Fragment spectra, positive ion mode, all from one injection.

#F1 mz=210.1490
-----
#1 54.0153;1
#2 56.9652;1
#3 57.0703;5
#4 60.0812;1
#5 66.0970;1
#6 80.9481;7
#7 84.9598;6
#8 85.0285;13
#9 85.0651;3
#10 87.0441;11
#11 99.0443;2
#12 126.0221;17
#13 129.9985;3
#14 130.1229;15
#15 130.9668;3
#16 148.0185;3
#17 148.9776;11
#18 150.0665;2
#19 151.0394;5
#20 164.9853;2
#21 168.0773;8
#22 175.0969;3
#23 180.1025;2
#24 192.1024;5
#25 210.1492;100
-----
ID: Ion formula C12H20NO2+; adduct and structure open. A better scan would help confirm this. Observed at 0.5 min.

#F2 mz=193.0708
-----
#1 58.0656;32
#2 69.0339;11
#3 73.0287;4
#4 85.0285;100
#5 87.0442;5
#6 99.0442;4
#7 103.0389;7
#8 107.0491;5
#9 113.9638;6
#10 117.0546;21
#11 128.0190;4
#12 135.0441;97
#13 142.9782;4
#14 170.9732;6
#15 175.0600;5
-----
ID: C7H13O6+; most likely C7H12O6 as [M+H]+. No structure assigned. Confidence 0.80. Observed at 0.5 min.
Peak formulas, by exact mass: 69.0339 = C4H5O+ | 85.0285 = C4H5O2+ | 87.0442 = C4H7O2+ | 99.0442 = C5H7O2+ (C2H6O4 lost) | 103.0389 = C4H7O3+ (C3H6O3 lost) | 117.0546 = C5H9O3+ (C2H4O3 lost) | 175.0600 = C7H11O5+ (H2O lost)

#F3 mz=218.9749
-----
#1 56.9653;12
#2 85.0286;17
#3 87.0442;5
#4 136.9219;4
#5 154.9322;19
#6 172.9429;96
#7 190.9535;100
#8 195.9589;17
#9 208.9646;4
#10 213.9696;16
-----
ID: Reads as inorganic or metal-containing ion. Confidence 0.80. Observed at 0.5 min.

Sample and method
Source given for the study: environmental samples
Acquired on: Q Exactive
Preparation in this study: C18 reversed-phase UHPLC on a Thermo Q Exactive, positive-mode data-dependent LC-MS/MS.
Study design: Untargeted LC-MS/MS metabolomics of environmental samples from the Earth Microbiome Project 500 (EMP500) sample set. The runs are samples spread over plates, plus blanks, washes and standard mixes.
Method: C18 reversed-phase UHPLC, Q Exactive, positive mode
Dataset: EMP 500 Metabolomics
Keywords: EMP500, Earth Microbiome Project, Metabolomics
